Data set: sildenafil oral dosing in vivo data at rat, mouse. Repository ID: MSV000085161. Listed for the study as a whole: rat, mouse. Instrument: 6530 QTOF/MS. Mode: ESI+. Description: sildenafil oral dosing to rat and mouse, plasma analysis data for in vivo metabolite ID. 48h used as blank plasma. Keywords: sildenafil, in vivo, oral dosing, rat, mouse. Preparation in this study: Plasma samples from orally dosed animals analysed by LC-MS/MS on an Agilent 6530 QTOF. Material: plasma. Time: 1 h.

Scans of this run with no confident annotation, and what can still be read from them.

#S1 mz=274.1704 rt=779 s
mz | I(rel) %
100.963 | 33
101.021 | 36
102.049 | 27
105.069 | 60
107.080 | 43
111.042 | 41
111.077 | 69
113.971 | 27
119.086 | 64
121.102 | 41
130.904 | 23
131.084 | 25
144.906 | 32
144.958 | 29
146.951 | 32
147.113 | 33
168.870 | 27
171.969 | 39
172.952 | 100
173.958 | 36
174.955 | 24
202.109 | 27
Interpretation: No annotation.

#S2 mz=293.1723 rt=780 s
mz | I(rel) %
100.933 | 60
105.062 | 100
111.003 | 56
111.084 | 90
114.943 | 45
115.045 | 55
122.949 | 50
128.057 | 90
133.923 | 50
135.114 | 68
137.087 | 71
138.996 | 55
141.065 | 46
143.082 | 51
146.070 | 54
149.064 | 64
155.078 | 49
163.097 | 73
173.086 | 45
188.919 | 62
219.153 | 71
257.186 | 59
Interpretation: Small ions: 163.097 C8H11N4+, 143.082 C6H11N2O2+.

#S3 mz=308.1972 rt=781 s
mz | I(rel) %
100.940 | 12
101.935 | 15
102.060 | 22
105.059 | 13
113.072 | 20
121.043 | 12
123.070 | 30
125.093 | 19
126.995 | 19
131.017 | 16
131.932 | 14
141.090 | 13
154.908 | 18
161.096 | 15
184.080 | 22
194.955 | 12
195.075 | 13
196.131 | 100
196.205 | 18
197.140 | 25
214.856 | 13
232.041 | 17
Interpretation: Ion formula probably C16H26N3O3+. A better scan would help confirm this. Much of the strong signal is not assigned to this ion.

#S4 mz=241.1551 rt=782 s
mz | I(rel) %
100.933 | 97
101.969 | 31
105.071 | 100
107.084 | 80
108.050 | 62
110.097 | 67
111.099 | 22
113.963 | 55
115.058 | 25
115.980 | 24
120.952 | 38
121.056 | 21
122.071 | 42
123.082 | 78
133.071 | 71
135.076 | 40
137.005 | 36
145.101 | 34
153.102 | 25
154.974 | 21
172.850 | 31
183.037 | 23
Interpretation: Ion formula probably C12H21N2O3+. Much of the strong signal is not assigned to this ion.

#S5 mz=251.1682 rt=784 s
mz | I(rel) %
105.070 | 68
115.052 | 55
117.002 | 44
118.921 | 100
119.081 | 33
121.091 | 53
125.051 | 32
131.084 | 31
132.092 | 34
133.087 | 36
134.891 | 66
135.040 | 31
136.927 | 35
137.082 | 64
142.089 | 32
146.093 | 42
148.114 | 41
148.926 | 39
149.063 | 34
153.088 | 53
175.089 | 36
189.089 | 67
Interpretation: Not annotated.

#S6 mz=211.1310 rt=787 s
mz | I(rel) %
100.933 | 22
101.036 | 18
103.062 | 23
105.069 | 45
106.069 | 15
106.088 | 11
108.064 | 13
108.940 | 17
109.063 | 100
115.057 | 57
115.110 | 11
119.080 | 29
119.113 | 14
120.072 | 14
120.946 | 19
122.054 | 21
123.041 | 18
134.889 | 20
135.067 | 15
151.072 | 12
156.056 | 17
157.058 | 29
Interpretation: Ion formula probably C10H20NaO3+. Much of the strong signal is not assigned to this ion.

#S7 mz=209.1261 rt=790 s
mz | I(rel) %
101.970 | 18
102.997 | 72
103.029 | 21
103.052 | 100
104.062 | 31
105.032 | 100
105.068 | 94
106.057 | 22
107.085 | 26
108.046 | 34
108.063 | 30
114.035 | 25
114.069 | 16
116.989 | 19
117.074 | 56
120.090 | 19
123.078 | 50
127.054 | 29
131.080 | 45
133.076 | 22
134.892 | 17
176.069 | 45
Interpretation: The ion at 105.068 would be the monomer if this is a proton-bound dimer. Precursor loses C6H6 to 131.080. Small ions: 133.076 C8H9N2+.

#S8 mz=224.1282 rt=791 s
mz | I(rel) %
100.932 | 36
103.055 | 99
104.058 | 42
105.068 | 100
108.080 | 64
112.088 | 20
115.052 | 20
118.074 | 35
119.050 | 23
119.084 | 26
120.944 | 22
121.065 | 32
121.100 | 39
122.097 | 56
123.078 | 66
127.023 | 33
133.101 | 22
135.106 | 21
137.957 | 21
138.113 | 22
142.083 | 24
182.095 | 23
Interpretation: Ion formula probably C12H18NO3+. Much of the strong signal is not assigned to this ion.

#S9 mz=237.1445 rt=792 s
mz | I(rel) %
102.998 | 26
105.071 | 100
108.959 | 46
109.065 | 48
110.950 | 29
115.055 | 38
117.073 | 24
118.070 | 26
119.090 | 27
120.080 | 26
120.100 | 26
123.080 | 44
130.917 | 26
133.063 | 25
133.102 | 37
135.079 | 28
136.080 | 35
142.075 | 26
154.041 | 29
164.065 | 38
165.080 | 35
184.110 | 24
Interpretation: No annotation.

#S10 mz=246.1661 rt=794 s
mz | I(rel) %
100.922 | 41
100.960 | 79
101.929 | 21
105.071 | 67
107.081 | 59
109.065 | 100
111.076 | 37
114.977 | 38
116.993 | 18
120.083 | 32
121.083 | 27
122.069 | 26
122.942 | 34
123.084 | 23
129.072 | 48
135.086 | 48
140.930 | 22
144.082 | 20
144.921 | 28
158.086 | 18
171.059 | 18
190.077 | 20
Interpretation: Unknown.

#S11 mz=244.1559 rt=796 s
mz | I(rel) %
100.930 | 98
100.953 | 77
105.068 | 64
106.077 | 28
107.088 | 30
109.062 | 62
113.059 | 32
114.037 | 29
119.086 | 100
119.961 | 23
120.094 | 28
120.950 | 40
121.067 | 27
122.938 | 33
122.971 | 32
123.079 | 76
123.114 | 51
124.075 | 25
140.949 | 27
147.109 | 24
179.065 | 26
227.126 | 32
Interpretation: Not annotated.

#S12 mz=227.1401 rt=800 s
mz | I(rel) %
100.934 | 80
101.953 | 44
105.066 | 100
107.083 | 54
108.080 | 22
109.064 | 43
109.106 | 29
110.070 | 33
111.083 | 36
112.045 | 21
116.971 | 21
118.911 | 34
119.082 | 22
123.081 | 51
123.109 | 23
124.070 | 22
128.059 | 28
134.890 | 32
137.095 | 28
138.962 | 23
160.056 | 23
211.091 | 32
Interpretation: Small ions: 119.082 C4H11N2O2+, 105.066 C3H9N2O2+.

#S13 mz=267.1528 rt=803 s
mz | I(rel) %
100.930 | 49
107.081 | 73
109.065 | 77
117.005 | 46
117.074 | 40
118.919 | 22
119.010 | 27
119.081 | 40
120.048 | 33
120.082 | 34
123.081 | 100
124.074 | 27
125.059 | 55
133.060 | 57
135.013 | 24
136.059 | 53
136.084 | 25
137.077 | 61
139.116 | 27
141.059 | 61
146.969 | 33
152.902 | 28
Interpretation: Small ions: 119.081 C4H11N2O2+, 109.065 C7H9O+.

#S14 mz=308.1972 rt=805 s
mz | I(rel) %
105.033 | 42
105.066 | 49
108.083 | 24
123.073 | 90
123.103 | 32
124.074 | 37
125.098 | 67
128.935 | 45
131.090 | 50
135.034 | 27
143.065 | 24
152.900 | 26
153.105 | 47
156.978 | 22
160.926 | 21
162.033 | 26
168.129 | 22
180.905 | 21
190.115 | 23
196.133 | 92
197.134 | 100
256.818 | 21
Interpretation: Small ions: 105.066 C3H9N2O2+.

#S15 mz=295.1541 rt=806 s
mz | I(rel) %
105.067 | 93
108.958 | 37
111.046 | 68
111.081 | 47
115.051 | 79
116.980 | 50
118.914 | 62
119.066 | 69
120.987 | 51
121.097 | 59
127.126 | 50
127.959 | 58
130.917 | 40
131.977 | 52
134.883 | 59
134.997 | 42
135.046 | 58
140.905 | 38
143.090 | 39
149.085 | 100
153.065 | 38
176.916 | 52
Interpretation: Small ions: 121.097 C4H13N2O2+, 111.081 C7H11O+.

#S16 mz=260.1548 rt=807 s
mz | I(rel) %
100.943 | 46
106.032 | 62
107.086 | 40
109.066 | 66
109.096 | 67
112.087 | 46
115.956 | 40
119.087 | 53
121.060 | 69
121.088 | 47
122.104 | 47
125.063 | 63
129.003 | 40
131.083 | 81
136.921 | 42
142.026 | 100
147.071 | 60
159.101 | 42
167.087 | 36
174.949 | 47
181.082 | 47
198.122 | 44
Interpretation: Small ions: 112.087 C5H10N3+, 107.086 C8H11+.

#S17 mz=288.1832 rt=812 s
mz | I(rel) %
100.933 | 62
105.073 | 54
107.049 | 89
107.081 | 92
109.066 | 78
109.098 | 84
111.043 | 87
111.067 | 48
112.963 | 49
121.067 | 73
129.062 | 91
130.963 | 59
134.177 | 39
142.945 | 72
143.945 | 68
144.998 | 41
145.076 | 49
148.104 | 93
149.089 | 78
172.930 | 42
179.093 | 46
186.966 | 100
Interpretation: Small ions: 145.076 C9H9N2+, 111.067 C4H7N4+.

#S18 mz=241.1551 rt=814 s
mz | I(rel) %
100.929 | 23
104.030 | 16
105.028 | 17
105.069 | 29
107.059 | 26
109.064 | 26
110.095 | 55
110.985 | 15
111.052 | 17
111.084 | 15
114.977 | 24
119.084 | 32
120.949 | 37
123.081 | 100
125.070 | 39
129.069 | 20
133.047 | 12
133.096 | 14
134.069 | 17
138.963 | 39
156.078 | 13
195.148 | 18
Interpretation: Ion C12H21N2O3+, likely [M+H]+ of C12H20N2O3; structure open.

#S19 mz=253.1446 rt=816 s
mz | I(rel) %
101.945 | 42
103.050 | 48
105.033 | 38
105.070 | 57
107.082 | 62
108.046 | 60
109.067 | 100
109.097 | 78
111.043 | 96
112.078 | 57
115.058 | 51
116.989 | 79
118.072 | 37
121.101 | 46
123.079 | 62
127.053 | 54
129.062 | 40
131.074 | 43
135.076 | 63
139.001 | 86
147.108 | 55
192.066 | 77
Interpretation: Small ions: 105.070 C8H9+.

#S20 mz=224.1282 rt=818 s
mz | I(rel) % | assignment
100.940 | 12 | 
103.002 | 15 | 
103.054 | 65 | C8H7+
104.056 | 26 | 
104.964 | 10 | 
105.069 | 14 | C8H9+
107.079 | 11 | 
108.078 | 19 | 
109.097 | 12 | 
111.043 | 12 | C6H7O2+
117.865 | 14 | 
118.919 | 12 | 
119.049 | 38 | C8H7O+
120.058 | 30 | C8H8O+•
120.955 | 21 | 
121.060 | 27 | 
123.080 | 100 | 
125.973 | 12 | 
130.066 | 15 | C9H8N+ loss of C3H10O3
137.956 | 12 | 
151.054 | 15 | 
161.094 | 14 | 
Interpretation: Ion formula probably C12H18NO3+.

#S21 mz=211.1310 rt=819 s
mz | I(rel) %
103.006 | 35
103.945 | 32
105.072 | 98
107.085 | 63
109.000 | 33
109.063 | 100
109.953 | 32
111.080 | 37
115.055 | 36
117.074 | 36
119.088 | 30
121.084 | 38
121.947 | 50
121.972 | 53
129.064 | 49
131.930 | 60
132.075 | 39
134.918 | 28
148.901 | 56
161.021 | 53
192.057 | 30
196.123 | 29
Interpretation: Ion formula probably C10H20NaO3+. Much of the strong signal is not assigned to this ion.

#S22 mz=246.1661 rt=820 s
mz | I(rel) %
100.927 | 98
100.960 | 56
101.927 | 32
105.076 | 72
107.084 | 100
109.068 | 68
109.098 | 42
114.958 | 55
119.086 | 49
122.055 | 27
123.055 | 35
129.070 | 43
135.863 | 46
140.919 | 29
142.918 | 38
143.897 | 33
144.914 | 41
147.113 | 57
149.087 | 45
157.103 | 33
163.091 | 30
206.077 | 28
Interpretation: Unknown.
